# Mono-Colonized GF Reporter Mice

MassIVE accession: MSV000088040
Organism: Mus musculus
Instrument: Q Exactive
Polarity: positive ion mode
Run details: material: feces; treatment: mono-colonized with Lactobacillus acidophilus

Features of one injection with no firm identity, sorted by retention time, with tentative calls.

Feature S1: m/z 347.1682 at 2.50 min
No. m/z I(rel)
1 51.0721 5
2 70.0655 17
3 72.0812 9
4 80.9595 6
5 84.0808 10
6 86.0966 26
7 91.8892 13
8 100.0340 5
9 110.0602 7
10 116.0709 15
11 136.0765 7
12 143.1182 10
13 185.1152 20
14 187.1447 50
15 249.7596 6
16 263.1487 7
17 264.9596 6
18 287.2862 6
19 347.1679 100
Precursor loses C6H10O5 to 185.1152. Fragments with one fitting formula: 143.1182 C7H15N2O+, 116.0709 C5H10NO2+, 110.0602 C6H8NO+, 86.0966 C5H12N+, 84.0808 C5H10N+, 72.0812 C4H10N+, 70.0655 C4H8N+.

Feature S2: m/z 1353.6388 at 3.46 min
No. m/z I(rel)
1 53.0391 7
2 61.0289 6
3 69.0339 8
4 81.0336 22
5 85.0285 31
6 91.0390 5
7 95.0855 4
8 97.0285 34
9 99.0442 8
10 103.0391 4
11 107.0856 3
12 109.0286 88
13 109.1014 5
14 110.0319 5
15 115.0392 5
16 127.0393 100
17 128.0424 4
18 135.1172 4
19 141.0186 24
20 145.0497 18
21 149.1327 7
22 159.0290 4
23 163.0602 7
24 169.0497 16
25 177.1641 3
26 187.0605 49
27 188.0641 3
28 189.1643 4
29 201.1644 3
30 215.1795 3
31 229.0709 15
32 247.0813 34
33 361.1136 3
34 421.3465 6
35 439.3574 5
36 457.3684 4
Tentative composition C63H101O31+.

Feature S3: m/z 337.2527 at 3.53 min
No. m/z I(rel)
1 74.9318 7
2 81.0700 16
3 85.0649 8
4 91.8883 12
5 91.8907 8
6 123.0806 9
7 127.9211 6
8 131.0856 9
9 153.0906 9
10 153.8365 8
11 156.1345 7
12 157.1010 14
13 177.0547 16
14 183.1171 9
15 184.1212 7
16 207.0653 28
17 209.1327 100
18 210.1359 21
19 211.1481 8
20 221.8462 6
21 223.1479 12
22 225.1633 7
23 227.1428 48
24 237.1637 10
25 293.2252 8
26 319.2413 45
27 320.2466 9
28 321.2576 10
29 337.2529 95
Precursor loses H2O to 319.2413. Fragments: 227.1428 C16H19O+, 209.1327 C16H17+, 81.0700 C6H9+. Tentative composition C24H33O+.

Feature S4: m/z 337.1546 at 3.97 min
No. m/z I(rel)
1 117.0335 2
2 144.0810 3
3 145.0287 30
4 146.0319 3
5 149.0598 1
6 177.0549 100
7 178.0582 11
Assigned ions: 177.0549 C10H9O3+, 145.0287 C9H5O2+. [M+H]+ of C20H20N2O3, probably COc1cc(C=CC(=O)NCCc2c[nH]c3ccccc23)ccc1O.
Candidates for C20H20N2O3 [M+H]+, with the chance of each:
COc1cc(C=CC(=O)NCCc2c[nH]c3ccccc23)ccc1O 0.76
not listed 0.24

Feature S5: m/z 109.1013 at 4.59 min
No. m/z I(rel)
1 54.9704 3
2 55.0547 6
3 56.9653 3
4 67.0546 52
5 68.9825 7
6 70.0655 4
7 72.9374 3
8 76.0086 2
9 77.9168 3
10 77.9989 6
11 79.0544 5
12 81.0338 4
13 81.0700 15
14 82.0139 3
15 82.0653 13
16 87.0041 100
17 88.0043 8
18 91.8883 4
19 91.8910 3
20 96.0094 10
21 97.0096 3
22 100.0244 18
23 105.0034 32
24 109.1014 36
Precursor loses C2H4 to 81.0700, C3H6 to 67.0546. Composition C8H13+; not identified further. A better scan would help confirm this. Some main peaks are unassigned, so the spectrum may be mixed.

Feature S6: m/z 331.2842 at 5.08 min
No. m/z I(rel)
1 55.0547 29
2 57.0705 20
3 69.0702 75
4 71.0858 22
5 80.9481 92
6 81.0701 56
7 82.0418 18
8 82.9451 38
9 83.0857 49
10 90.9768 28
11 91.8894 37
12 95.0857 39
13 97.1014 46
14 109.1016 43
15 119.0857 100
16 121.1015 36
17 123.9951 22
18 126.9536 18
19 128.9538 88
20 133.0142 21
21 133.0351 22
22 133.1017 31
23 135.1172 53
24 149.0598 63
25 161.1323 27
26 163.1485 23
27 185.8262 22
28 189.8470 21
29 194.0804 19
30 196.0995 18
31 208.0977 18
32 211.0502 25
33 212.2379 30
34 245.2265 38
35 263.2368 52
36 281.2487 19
Tentative composition C19H39O4+.

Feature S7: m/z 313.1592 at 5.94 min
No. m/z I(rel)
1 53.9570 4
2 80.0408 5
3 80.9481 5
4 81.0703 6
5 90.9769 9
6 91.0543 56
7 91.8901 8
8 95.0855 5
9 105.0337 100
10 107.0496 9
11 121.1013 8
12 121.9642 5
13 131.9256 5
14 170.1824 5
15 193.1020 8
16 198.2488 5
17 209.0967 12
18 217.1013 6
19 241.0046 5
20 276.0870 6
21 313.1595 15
Assigned ions: 209.0967 C15H13O+, 105.0337 C7H5O+, 91.0543 C7H7+. Likely formula C23H20O ([M+H]+, ion C23H21O+).
Candidates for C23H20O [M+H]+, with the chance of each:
1,3,5-triphenylpent-2-en-1-one, O=C(C=C(CCc1ccccc1)c1ccccc1)c1ccccc1 0.34
2-benzyl-1,4-diphenylbut-3-en-1-one, O=C(c1ccccc1)C(C=Cc1ccccc1)Cc1ccccc1 0.08
[(2R,3R)-2,3-diphenylcyclobutyl]-phenylmethanone, O=C(c1ccccc1)C1CC(c2ccccc2)C1c1ccccc1 0.03
not listed 0.55

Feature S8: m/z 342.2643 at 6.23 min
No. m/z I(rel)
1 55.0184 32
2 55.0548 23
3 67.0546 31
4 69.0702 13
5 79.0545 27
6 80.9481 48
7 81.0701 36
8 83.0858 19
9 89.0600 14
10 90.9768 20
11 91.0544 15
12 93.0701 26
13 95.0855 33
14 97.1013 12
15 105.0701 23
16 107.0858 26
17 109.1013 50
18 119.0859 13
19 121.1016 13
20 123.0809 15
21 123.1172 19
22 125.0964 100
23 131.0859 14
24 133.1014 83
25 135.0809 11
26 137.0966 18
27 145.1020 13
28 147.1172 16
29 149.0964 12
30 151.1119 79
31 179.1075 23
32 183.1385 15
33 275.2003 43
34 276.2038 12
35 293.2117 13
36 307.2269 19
Precursor loses H2O + NH3 to 307.2269. Tentatively the lipid FA 18:3;O2 methyl ester (C19H32O4, [M+NH4]+).

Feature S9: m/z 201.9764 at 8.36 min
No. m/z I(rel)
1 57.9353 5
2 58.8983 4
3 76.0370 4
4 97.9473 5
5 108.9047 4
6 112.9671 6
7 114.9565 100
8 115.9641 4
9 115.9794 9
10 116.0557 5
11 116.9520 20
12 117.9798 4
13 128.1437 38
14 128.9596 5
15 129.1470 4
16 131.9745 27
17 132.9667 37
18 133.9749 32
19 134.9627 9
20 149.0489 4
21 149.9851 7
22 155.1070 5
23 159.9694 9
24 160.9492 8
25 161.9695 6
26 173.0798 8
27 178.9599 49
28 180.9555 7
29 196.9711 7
Reads as inorganic or metal-containing ion.
